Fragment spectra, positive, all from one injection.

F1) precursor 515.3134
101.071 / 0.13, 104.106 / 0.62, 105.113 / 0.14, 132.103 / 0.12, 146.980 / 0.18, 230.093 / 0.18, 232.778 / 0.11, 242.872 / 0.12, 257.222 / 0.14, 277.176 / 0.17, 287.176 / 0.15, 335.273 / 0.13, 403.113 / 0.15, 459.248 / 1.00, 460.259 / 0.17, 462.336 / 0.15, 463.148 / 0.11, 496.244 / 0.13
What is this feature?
Losses from the precursor: C4H8 to 459.248. Fragments with one fitting formula: 105.113 C3H13N4+, 104.106 C5H14NO+, 101.071 C4H9N2O+. Possible markers: 104.106 (choline). No confident formula. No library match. RT 6.8 min.

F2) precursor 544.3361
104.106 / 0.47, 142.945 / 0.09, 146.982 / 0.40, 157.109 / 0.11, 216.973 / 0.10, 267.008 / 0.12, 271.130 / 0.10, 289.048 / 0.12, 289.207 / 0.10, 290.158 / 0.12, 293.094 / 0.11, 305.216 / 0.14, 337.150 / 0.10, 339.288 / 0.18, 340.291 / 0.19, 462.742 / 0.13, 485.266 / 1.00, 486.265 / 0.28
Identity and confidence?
Ion formula probably C26H52NNaO7P+. Class: Glycerophospholipids. RT 7.0 min.
Peak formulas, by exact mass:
  104.106 = C5H14NO+
  146.982 = C2H5NaO4P+
  485.266 = C23H43NaO7P+ (loss of C3H9N)

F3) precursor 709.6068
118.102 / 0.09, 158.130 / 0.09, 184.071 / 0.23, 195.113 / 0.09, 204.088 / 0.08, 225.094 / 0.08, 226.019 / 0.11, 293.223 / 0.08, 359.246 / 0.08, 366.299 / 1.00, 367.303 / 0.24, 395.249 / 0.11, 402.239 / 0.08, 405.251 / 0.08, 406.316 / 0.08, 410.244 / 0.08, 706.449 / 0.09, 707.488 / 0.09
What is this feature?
Ion formula probably C40H82N2NaO6+. This ion alone may not settle the call. RT 7.8 min.
Peak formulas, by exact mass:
  406.316 = C21H44NO6+

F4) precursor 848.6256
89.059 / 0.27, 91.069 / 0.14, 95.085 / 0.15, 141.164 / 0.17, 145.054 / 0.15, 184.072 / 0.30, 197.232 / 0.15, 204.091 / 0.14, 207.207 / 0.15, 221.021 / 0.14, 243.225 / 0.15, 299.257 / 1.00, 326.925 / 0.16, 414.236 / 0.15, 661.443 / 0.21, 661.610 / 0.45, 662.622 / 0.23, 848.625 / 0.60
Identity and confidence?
Fragments with one fitting formula: 141.164 C10H21+, 89.059 C4H9O2+. Possible markers: 89.059 (polyethylene glycol unit). No confident formula. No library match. RT 8.3 min.

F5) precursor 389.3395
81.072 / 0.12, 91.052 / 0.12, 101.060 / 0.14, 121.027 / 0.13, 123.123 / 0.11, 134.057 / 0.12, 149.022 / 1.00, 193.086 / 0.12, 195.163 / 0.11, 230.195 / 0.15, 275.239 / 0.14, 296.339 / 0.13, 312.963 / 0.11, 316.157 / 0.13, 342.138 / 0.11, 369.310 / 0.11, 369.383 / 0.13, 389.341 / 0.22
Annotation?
Fragments with one fitting formula: 101.060 C5H9O2+. No confident formula. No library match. RT 10.0 min.

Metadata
Instrument: maXis
Run details: run type: medium control
Data set: Bicarbonate and Pseudomonas 3D
Tags: 3D Microbial culture
